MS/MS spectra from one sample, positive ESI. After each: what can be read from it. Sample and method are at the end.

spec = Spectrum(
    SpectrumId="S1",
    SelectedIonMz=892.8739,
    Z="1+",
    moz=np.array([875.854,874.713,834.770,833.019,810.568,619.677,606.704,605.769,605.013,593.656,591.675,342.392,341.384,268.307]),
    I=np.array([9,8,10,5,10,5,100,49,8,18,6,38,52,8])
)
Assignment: Best ion formula, uncertain: C57H114NO5+. RT = 1802 s

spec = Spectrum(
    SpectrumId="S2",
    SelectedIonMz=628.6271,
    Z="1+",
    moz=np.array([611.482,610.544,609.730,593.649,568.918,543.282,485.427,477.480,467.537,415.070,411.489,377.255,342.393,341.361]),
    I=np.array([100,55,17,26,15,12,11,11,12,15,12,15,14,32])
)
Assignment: Best ion formula, uncertain: C39H82NO4+. This ion alone may not settle the call. RT = 1571 s

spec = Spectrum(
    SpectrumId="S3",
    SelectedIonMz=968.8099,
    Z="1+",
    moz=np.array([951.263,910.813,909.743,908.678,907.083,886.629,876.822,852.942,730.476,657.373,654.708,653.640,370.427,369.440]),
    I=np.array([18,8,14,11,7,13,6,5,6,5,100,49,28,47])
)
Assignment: Best ion formula, uncertain: C57H111NO8P+. Confidence 0.58. RT = 1489 s

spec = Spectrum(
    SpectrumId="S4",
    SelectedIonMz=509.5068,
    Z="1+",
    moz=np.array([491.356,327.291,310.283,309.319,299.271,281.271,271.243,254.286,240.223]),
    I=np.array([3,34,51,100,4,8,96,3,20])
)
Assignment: Ion formula C32H65N2O2+; adduct and structure open. A better scan would help confirm this. Some main peaks are unassigned, so the spectrum may be mixed. RT = 1066 s

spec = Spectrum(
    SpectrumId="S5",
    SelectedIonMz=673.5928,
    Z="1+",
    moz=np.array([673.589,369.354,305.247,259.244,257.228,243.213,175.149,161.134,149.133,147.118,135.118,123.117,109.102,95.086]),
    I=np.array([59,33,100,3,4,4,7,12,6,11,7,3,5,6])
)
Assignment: Fragments with one fitting formula: 161.134 C12H17+, 149.133 C11H17+, 147.118 C11H15+, 135.118 C10H15+, 109.102 C8H13+, 95.086 C7H11+. Formula candidates: C45H78NaO2+ 0.13. RT = 1751 s

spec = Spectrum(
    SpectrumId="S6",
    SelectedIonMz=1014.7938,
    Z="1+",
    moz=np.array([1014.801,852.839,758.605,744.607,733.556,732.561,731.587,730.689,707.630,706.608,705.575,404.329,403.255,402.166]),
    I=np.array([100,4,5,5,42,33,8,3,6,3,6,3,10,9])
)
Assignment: Best ion formula, uncertain: C61H109NO8P+. RT = 1439 s

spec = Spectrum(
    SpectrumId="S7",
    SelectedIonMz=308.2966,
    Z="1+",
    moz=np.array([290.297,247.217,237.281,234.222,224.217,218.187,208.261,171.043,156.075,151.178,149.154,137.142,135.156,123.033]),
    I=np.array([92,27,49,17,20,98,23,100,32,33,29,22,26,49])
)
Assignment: Best ion formula, uncertain: C20H38NO+. Some main peaks are unassigned, so the spectrum may be mixed. RT = 1461 s

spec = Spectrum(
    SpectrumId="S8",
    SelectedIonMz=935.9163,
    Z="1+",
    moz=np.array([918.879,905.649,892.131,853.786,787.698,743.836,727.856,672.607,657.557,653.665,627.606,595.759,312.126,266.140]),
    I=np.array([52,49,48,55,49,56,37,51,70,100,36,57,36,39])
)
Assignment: Best ion formula, uncertain: C59H119N2O5+. This ion alone may not settle the call. RT = 1832 s

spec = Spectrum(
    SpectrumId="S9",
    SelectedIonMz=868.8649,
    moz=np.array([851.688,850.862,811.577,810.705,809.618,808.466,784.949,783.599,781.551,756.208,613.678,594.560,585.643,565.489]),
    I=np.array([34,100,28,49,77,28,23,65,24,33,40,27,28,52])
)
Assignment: Best ion formula, uncertain: C55H112NO5+. What was isolated is the M+2 isotope of that ion. RT = 1803 s

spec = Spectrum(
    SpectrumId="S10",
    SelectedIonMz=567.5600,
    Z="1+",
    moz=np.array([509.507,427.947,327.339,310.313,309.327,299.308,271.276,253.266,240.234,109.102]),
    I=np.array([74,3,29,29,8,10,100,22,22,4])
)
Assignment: Formula candidates: C34H71N4O2+ 0.52. If right, neutral C34H70N4O2, [M+H]+. Under C34H71N4O2+: peaks explained: 509.507 C32H65N2O2+, 327.339 C20H43N2O+, 310.313 C20H40NO+, 309.327 C20H41N2+, 299.308 C18H39N2O+, 271.276 C16H35N2O+, 253.266 C16H33N2+, 240.234 C15H30NO+, 109.102 C8H13+. RT = 1063 s

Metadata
Organism: Homo sapiens
MS platform: LTQ Orbitrap Velos
Run details: strain: HEK293T; treatment: GFP plasmid; time: 48 h; material: cells
Title: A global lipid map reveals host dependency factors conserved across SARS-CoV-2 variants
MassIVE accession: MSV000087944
